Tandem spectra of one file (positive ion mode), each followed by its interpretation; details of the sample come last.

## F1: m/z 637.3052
[mz 57.0698 intens 4 / mz 80.0420 intens 4 / mz 83.0489 intens 4 = C5H7O+ / mz 147.1170 intens 16 = C11H15+ / mz 160.9022 intens 3 / mz 197.0781 intens 9 / mz 239.0463 intens 12 = C11H12O4P+ / mz 295.1083 intens 8 = C15H20O4P+ / mz 309.8223 intens 4 / mz 337.0244 intens 100 = C11H15O8P2+ / mz 347.3782 intens 3 / mz 393.0868 intens 63 = C15H23O8P2+ / mz 413.0532 intens 7 / mz 463.3012 intens 9 / mz 469.1175 intens 24 = C21H27O8P2+ loss of C12H24 / mz 525.1818 intens 39 / mz 577.4154 intens 4 / mz 581.2465 intens 19]
[M+H]+ of C33H50O8P2; best candidate, uncertain: CC(C)(C)c1ccc(OP2(=O)OCC3(CO2)COP(=O)(Oc2ccc(C(C)(C)C)cc2C(C)(C)C)OC3)c(C(C)(C)C)c1. Confidence 0.63. Retention 20.9 min.
Candidates for C33H50O8P2 [M+H]+, with the chance of each: CC(C)(C)c1ccc(OP2(=O)OCC3(CO2)COP(=O)(Oc2ccc(C(C)(C)C)cc2C(C)(C)C)OC3)c(C(C)(C)C)c1 (0.63); none of these (0.37)

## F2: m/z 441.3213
[mz 55.0544 intens 6 = C4H7+ / mz 57.0698 intens 11 = C4H9+ / mz 69.0699 intens 9 = C5H9+ / mz 71.0854 intens 18 = C5H11+ / mz 81.0697 intens 15 = C6H9+ / mz 83.0490 intens 16 = C5H7O+ / mz 83.0853 intens 10 = C6H11+ / mz 85.1009 intens 16 = C6H13+ / mz 95.0853 intens 27 = C7H11+ / mz 97.1012 intens 6 = C7H13+ / mz 101.0596 intens 69 = C5H9O2+ / mz 109.1009 intens 21 = C8H13+ / mz 111.0440 intens 28 = C6H7O2+ / mz 123.1168 intens 13 = C9H15+ / mz 129.0546 intens 100 = C6H9O3+ / mz 147.0655 intens 24 = C6H11O4+ / mz 341.2118 intens 12 / mz 441.3195 intens 27 = C25H45O6+ precursor]
Best ion formula, uncertain: C25H45O6+. Retention 21.0 min.

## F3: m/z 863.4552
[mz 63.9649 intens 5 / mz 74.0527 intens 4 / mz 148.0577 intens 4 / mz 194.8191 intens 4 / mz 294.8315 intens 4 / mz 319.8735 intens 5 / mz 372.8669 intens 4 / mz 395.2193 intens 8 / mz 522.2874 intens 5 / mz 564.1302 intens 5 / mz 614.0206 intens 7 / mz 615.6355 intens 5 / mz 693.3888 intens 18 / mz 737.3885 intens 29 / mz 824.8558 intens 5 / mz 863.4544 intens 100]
The ion is C47H68NaO13+. This ion alone may not settle the call. Retention 21.1 min.

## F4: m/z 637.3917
[mz 83.0853 intens 31 = C6H11+ / mz 95.0854 intens 17 = C7H11+ / mz 111.0804 intens 21 = C7H11O+ / mz 129.0547 intens 27 = C6H9O3+ / mz 157.0857 intens 19 = C8H13O3+ / mz 169.0473 intens 75 = C6H10NaO4+ / mz 175.0965 intens 52 = C8H15O4+ / mz 185.0808 intens 23 = C9H13O4+ / mz 197.0785 intens 87 = C8H14NaO4+ / mz 213.1121 intens 55 = C11H17O4+ / mz 381.1524 intens 77 = C17H26NaO8+ / mz 441.3199 intens 18 = C25H45O6+ loss of C8H13NaO4 / mz 463.3029 intens 97 = C25H44NaO6+ loss of C8H14O4 / mz 464.3069 intens 17 / mz 469.3526 intens 36 = C27H49O6+ loss of C6H9NaO4 / mz 491.3345 intens 100 = C27H48NaO6+ loss of C6H10O4 / mz 492.3376 intens 21 / mz 637.3933 intens 50 = C33H58NaO10+ precursor]
Best ion formula, uncertain: C33H58NaO10+. Retention 21.1 min.

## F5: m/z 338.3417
[mz 69.0698 intens 54 = C5H9+ / mz 71.0855 intens 34 = C5H11+ / mz 81.0698 intens 47 = C6H9+ / mz 83.0855 intens 77 = C6H11+ / mz 95.0854 intens 61 = C7H11+ / mz 97.1011 intens 100 = C7H13+ / mz 100.0757 intens 36 = C5H10NO+ / mz 109.1012 intens 44 = C8H13+ / mz 111.0804 intens 34 = C7H11O+ / mz 111.1169 intens 51 = C8H15+ / mz 114.0913 intens 47 = C6H12NO+ / mz 121.1013 intens 43 = C9H13+ / mz 128.1071 intens 38 = C7H14NO+ / mz 135.1170 intens 60 = C10H15+ / mz 149.1327 intens 52 = C11H17+ loss of C11H27NO / mz 303.3050 intens 49 = C22H39+ loss of H2O + NH3 / mz 321.3157 intens 32 = C22H41O+ loss of NH3 / mz 338.3417 intens 58 = C22H44NO+ precursor]
Ion C22H44NO+, likely [M+H]+ of C22H43NO; structure open. Class: Fatty Acyls. Confidence 0.97. Retention 21.3 min.

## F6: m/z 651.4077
[mz 97.1011 intens 12 = C7H13+ / mz 109.1013 intens 14 = C8H13+ / mz 143.0709 intens 26 = C7H11O3+ / mz 169.0468 intens 21 = C6H10NaO4+ / mz 175.0965 intens 27 = C8H15O4+ / mz 183.0624 intens 26 = C7H12NaO4+ / mz 197.0787 intens 67 = C8H14NaO4+ / mz 199.0968 intens 17 = C10H15O4+ / mz 211.0948 intens 18 = C9H16NaO4+ / mz 213.1121 intens 35 = C11H17O4+ / mz 381.1542 intens 15 / mz 395.1684 intens 100 = C18H28NaO8+ / mz 463.3042 intens 29 = C27H43O6+ loss of C7H17NaO4 / mz 477.3195 intens 62 / mz 483.3659 intens 14 = C26H52NaO6+ loss of C8H8O4 / mz 491.3353 intens 47 / mz 505.3487 intens 44 = C28H50NaO6+ loss of C6H10O4 / mz 651.4039 intens 66 = C34H60NaO10+ precursor]
Best ion formula, uncertain: C34H60NaO10+. Retention 21.4 min.

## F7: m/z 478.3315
[mz 158.0967 intens 38 = C11H12N+ / mz 161.0963 intens 17 = C11H13O+ / mz 173.1202 intens 14 = C12H15N+• / mz 217.1589 intens 9 = C15H21O+ / mz 278.1544 intens 41 = C19H20NO+ / mz 279.1580 intens 9 / mz 293.1779 intens 9 / mz 320.1652 intens 36 / mz 320.2013 intens 21 = C22H26NO+ loss of C9H18O2 / mz 334.2171 intens 19 = C23H28NO+ loss of C8H16O2 / mz 335.2241 intens 22 = C23H29NO+• / mz 362.2484 intens 20 = C25H32NO+ loss of C6H12O2 / mz 366.2069 intens 100 = C23H28NO3+ loss of C8H16 / mz 367.2113 intens 31 / mz 377.2713 intens 15 = C26H35NO+• / mz 422.2697 intens 31 = C27H36NO3+ loss of C4H8 / mz 423.2726 intens 10 / mz 478.3325 intens 30 = C31H44NO3+ precursor]
Best ion formula, uncertain: C31H44NO3+. Confidence 0.82. Retention 21.5 min.

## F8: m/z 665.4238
[mz 83.0853 intens 10 = C6H11+ / mz 95.0854 intens 9 = C7H11+ / mz 111.0801 intens 11 = C7H11O+ / mz 157.0860 intens 12 = C8H13O3+ / mz 175.0968 intens 33 = C8H15O4+ / mz 197.0787 intens 100 = C8H14NaO4+ / mz 211.0940 intens 17 = C9H16NaO4+ / mz 213.1124 intens 47 = C11H17O4+ / mz 235.0948 intens 10 = C11H16NaO4+ / mz 409.1836 intens 75 = C19H30NaO8+ / mz 410.1889 intens 16 / mz 469.3533 intens 15 = C27H49O6+ loss of C8H13NaO4 / mz 477.3190 intens 9 = C26H46NaO6+ loss of C9H16O4 / mz 491.3343 intens 77 = C27H48NaO6+ loss of C8H14O4 / mz 492.3373 intens 20 / mz 519.3676 intens 9 = C31H51O6+ loss of C4H11NaO4 / mz 544.3915 intens 9 / mz 665.4182 intens 36 = C35H62NaO10+ precursor]
Best ion formula, uncertain: C35H62NaO10+. Retention 21.5 min.

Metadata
Source given for the study: environmental samples
Mass spectrometer: Q Exactive
Preparation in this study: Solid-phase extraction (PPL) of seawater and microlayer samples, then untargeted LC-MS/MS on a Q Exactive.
Run details: setting: seaspray mesocosm; extract: solid-phase extraction (PPL); material: dissolved organic matter
Data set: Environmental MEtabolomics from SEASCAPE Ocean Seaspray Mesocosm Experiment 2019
